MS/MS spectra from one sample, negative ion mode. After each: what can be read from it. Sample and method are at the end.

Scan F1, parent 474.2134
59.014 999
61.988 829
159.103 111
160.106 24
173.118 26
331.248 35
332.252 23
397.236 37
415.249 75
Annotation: Best ion formula, uncertain: C25H32NO8-. CE 27.5.
Peak assignments: 159.103 = C8H15O3-; 59.014 = C2H3O2-

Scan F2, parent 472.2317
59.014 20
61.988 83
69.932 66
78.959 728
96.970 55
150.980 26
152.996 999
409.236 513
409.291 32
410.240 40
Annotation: Tentative formulas, best first: C19H39NO10P- 0.65. If C19H39NO10P-: peaks explained: 152.996 C3H6O5P-, 96.970 H2O4P-, 78.959 O3P-. CE 27.5.

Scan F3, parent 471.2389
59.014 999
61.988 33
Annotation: Likely formula C27H36O7 ([M-H]-, ion C27H35O7-). CE 27.5.
Peak assignments: 59.014 = C2H3O2-

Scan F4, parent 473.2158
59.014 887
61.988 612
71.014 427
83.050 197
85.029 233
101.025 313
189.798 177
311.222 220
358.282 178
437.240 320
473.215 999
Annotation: Losses from the precursor: HCl to 437.240. By mass alone: 101.025 C4H5O3-, 85.029 C4H5O2-, 83.050 C5H7O-, 71.014 C3H3O2-, 59.014 C2H3O2-. CE 27.5.

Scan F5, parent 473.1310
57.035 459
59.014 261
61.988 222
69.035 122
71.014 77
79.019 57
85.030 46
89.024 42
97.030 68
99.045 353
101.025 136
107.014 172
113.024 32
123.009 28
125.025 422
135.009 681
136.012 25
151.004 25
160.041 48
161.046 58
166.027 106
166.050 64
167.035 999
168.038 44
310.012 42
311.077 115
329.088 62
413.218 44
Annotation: Best ion formula, uncertain: C20H25O13-. CE 27.5.
Peak assignments: 329.088 = C14H17O9-; 311.077 = C14H15O8-; 167.035 = C8H7O4-; 166.027 = C8H6O4-•; 161.046 = C6H9O5-; 125.025 = C6H5O3-; 101.025 = C4H5O3-; 99.045 = C5H7O2-; 97.030 = C5H5O2-; 89.024 = C3H5O3-; 85.030 = C4H5O2-; 79.019 = C5H3O-; 71.014 = C3H3O2-; 69.035 = C4H5O-; 59.014 = C2H3O2-; 57.035 = C3H5O-

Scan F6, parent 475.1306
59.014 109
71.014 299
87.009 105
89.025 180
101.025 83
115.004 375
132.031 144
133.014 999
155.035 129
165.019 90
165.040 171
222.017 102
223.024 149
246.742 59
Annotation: By mass alone: 115.004 C4H3O4-, 101.025 C4H5O3-, 89.025 C3H5O3-, 87.009 C3H3O3-, 71.014 C3H3O2-, 59.014 C2H3O2-. CE 27.5.

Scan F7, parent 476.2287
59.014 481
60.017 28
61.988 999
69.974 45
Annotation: By mass alone: 59.014 C2H3O2-. Tentative formulas, best first: C25H34NO8- 0.73. CE 27.5.

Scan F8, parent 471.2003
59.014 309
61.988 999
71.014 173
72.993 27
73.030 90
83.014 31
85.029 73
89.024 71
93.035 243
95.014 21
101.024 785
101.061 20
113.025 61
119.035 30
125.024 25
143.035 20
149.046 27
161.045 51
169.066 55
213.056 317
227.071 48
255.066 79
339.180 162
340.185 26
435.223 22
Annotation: By mass alone: 113.025 C5H5O3-, 101.024 C4H5O3-, 93.035 C6H5O-, 89.024 C3H5O3-, 85.029 C4H5O2-, 73.030 C3H5O2-, 71.014 C3H3O2-, 59.014 C2H3O2-. CE 27.5.

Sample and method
Study organism: Laurus nobilis
MS platform: Q Exactive
Project: Reference metabolome of Laurus nobilis, several tissues, redundant spectra removed
